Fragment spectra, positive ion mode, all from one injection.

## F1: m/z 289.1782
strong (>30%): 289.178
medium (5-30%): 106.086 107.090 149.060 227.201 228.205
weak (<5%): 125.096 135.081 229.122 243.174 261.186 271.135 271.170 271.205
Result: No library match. No confident formula. Losses from the precursor: CH2O2 to 243.174. Small ions: 135.081 C9H11O+, 125.096 C8H13O+. RT 522 s.

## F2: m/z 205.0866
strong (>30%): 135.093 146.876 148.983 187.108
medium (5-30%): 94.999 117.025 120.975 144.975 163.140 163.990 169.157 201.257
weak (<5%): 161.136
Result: Tentative composition C12H13O3+. A better scan would help confirm this. Some main peaks are unassigned, so the spectrum may be mixed. RT 583 s.

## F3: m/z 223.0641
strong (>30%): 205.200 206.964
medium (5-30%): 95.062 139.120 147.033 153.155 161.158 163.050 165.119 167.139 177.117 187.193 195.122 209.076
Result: Reads as siloxane background ion. A better scan would help confirm this. Confidence 0.93. RT 680 s.

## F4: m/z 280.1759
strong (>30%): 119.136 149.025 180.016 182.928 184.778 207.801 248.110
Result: Tentative composition C12H26NO6+. This ion alone may not settle the call. RT 568 s.

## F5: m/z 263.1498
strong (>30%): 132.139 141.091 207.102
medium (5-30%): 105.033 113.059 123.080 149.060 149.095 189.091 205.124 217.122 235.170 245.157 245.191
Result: Tentative composition C12H23O6+. This ion alone may not settle the call. RT 578 s.

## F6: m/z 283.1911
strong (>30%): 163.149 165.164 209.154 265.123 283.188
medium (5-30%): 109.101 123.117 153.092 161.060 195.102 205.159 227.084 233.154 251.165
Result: C16H27O4+; most likely C16H26O4 as [M+H]+. No structure assigned. Confidence 0.84. RT 581 s.
Annotated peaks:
- 109.101: C8H13+
- 123.117: C9H15+
- 153.092: C9H13O2+
- 163.149: C12H19+
- 165.164: C12H21+
- 195.102: C11H15O3+ loss of C5H12O
- 205.159: C14H21O+ loss of C2H6O3
- 209.154: C13H21O2+ loss of C3H6O2
- 233.154: C15H21O2+ loss of CH6O2
- 251.165: C15H23O3+ loss of CH4O
- 283.188: C16H27O4+ precursor

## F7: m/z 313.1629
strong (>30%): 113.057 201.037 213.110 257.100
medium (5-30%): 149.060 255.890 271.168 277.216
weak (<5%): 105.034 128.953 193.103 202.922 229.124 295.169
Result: C14H26NaO6+; most likely C14H26O6 as [M+Na]+. No structure assigned. Confidence 0.73. RT 680 s.
Ranked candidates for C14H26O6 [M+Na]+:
- CC(C)(C)OC(=O)OCCCCOC(=O)OC(C)(C)C (in silico) (0.14)
- other (0.86)
Annotated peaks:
- 105.034: C7H5O+
- 113.057: C4H10NaO2+
- 149.060: C9H9O2+
- 201.037: C6H10NaO6+
- 213.110: C9H18NaO4+
- 257.100: C10H18NaO6+ loss of C4H8

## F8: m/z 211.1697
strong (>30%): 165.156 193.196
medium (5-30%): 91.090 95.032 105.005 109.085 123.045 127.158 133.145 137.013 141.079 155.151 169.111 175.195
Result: The ion is C13H23O2+. A better scan would help confirm this. Some main peaks are unassigned, so the spectrum may be mixed. RT 624 s.

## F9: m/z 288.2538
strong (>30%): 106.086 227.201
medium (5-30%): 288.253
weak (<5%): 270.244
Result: [M+H]+ of C16H33NO3; a weak lead is Lauryl diethanolamide, CCCCCCCCCCCC(=O)N(CCO)CCO or something close to it. Class: Fatty Acyls. Confidence 0.67. RT 628 s.
Ranked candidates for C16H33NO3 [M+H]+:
- Lauryl diethanolamide, CCCCCCCCCCCC(=O)N(CCO)CCO (0.67)
- other (0.33)
Annotated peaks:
- 106.086: C4H12NO2+
- 227.201: C14H27O2+ loss of C2H7NO
- 270.244: C16H32NO2+ loss of H2O
- 288.253: C16H34NO3+ precursor

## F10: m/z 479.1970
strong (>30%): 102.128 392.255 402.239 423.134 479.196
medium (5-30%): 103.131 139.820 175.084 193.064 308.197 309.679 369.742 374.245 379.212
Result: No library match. No confident formula. Losses from the precursor: C4H8 to 423.134. Small ions: 102.128 C6H16N+. RT 584 s.

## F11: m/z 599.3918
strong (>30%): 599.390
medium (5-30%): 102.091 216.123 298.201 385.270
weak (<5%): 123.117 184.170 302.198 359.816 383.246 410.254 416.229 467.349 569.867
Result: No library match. Ranked ion formulas (unconfirmed): C31H55N2O9+ (87% of fragment height). Small ions: 123.117 C9H15+. RT 529 s.

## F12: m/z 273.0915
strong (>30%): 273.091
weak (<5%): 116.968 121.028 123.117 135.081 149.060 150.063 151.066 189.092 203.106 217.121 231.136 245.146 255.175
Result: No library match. No confident formula. Small ions: 135.081 C9H11O+, 123.117 C9H15+. RT 664 s.

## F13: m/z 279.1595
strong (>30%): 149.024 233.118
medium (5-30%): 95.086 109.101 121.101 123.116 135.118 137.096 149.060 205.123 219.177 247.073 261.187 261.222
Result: C16H23O4+; most likely C16H22O4 as [M+H]+. No structure assigned. Class: Benzene and substituted derivatives. Confidence 0.87. RT 569 s.
Ranked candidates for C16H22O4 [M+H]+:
- Dibutyl phthalate, CCCCOC(=O)c1ccccc1C(=O)OCCCC (0.12)
- Octyl hydrogen phthalate, CCCCCCCCOC(=O)c1ccccc1C(=O)O (0.03)
- other (0.85)
Annotated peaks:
- 95.086: C7H11+
- 109.101: C8H13+
- 121.101: C9H13+
- 123.116: C9H15+
- 135.118: C10H15+
- 137.096: C9H13O+
- 149.024: C8H5O3+
- 149.060: C9H9O2+
- 205.123: C13H17O2+ loss of C3H6O2
- 233.118: C14H17O3+ loss of C2H6O

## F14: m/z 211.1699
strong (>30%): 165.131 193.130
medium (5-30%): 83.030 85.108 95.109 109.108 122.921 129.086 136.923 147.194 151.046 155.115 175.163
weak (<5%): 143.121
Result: The ion is C13H23O2+. A better scan would help confirm this. Some main peaks are unassigned, so the spectrum may be mixed. RT 689 s.

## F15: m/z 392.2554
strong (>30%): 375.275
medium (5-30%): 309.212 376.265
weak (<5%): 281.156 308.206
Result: The ion is C21H34N3O4+. A better scan would help confirm this. Some main peaks are unassigned, so the spectrum may be mixed. RT 617 s.

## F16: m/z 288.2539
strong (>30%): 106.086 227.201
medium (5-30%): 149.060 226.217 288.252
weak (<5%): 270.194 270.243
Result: [M+H]+ of C16H33NO3; a weak lead is Lauryl diethanolamide, CCCCCCCCCCCC(=O)N(CCO)CCO or something close to it. Class: Fatty Acyls. Confidence 0.66. RT 691 s.
Ranked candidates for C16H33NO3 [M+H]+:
- Lauryl diethanolamide, CCCCCCCCCCCC(=O)N(CCO)CCO (0.66)
- other (0.34)
Annotated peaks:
- 106.086: C4H12NO2+
- 226.217: C14H28NO+ loss of C2H6O2
- 227.201: C14H27O2+ loss of C2H7NO
- 288.252: C16H34NO3+ precursor

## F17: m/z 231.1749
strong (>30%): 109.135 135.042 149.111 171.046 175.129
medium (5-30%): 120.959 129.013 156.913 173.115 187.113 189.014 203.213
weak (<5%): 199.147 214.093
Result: The ion is C16H23O+. A better scan would help confirm this. Some main peaks are unassigned, so the spectrum may be mixed. RT 558 s.

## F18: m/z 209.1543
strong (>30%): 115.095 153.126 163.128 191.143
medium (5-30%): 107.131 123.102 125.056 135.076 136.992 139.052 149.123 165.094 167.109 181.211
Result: C13H21O2+; most likely C13H20O2 as [M+H]+. No structure assigned. Some main peaks are unassigned, so the spectrum may be mixed. RT 581 s.

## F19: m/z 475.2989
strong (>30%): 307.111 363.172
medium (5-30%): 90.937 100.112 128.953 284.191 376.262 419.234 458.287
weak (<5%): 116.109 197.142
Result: [M+H]+ of C28H43O4P; best candidate, uncertain: bis(2,4-ditert-butylphenyl) hydrogen phosphate, CC(C)(C)c1ccc(OP(=O)(O)Oc2ccc(C(C)(C)C)cc2C(C)(C)C)c(C(C)(C)C)c1. Class: Organic phosphoric acids and derivatives. A better scan would help confirm this. Confidence 0.52. RT 590 s.
Ranked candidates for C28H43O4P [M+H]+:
- bis(2,4-ditert-butylphenyl) hydrogen phosphate, CC(C)(C)c1ccc(OP(=O)(O)Oc2ccc(C(C)(C)C)cc2C(C)(C)C)c(C(C)(C)C)c1 (0.52)
- other (0.48)
Annotated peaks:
- 307.111: C16H20O4P+
- 363.172: C20H28O4P+
- 419.234: C24H36O4P+ loss of C4H8

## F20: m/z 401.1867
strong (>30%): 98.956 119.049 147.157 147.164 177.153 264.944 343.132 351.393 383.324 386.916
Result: Tentative composition C25H25N2O3+. RT 599 s.

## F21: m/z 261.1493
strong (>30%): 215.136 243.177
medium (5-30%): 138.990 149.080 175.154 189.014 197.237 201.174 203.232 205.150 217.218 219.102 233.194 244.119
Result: The ion is C16H21O3+. A better scan would help confirm this. Some main peaks are unassigned, so the spectrum may be mixed. RT 567 s.

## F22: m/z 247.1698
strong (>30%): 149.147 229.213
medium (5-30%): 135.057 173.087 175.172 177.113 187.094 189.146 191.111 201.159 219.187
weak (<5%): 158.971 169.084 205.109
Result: The ion is C16H23O2+. A better scan would help confirm this. Some main peaks are unassigned, so the spectrum may be mixed. RT 547 s.

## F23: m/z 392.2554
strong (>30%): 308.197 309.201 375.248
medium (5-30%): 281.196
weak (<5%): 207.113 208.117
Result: The ion is C21H34N3O4+. A better scan would help confirm this. Some main peaks are unassigned, so the spectrum may be mixed. RT 616 s.

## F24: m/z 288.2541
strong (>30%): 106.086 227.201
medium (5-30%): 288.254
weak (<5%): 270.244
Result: [M+H]+ of C16H33NO3; a weak lead is Lauryl diethanolamide, CCCCCCCCCCCC(=O)N(CCO)CCO or something close to it. Class: Fatty Acyls. Confidence 0.67. RT 564 s.
Ranked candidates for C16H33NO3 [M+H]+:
- Lauryl diethanolamide, CCCCCCCCCCCC(=O)N(CCO)CCO (0.67)
- other (0.33)
Annotated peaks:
- 106.086: C4H12NO2+
- 227.201: C14H27O2+ loss of C2H7NO
- 288.254: C16H34NO3+ precursor

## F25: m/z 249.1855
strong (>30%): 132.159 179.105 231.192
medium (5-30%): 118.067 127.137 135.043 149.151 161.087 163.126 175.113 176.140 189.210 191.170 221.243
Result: The ion is C16H25O2+. A better scan would help confirm this. Some main peaks are unassigned, so the spectrum may be mixed. RT 572 s.

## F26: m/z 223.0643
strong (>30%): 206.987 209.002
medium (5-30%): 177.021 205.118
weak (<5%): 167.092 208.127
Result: Reads as siloxane background ion. A better scan would help confirm this. Confidence 0.93. RT 615 s.

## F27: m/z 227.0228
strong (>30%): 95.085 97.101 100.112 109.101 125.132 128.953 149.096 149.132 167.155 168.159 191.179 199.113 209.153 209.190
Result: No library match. No confident formula. RT 660 s.

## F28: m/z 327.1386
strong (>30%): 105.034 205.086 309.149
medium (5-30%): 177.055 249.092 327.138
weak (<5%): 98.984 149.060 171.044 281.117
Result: The ion is C23H19O2+. A better scan would help confirm this. Some main peaks are unassigned, so the spectrum may be mixed. RT 607 s.

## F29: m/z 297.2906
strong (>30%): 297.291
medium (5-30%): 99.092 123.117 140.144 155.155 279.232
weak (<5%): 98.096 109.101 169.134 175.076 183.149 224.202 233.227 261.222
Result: C18H37N2O+; most likely C18H36N2O as [M+H]+. No structure assigned. Confidence 0.86. RT 615 s.
Ranked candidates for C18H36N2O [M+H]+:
- N-(2,2,6,6-tetramethylpiperidin-4-yl)nonanamide, CCCCCCCCC(=O)NC1CC(C)(C)NC(C)(C)C1 (0.16)
- CC1(C)CC(OC2CC(C)(C)NC(C)(C)C2)CC(C)(C)N1 (0.14)
- CC1(C)CCCC(C)(C)N1N1C(C)(C)CC(O)CC1(C)C (0.10)
- other (0.60)
Annotated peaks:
- 98.096: C6H12N+
- 99.092: C5H11N2+
- 109.101: C8H13+
- 123.117: C9H15+
- 140.144: C9H18N+
- 155.155: C9H19N2+
- 169.134: C9H17N2O+
- 183.149: C10H19N2O+
- 224.202: C14H26NO+ loss of C4H11N
- 233.227: C17H29+ loss of CH8N2O
- 297.291: C18H37N2O+ precursor

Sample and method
Organism: Homo sapiens
MS platform: LTQ Orbitrap Velos
Treatment: icMERS-CoV infection
Material: primary lung fibroblasts
Time: 12 h
Method: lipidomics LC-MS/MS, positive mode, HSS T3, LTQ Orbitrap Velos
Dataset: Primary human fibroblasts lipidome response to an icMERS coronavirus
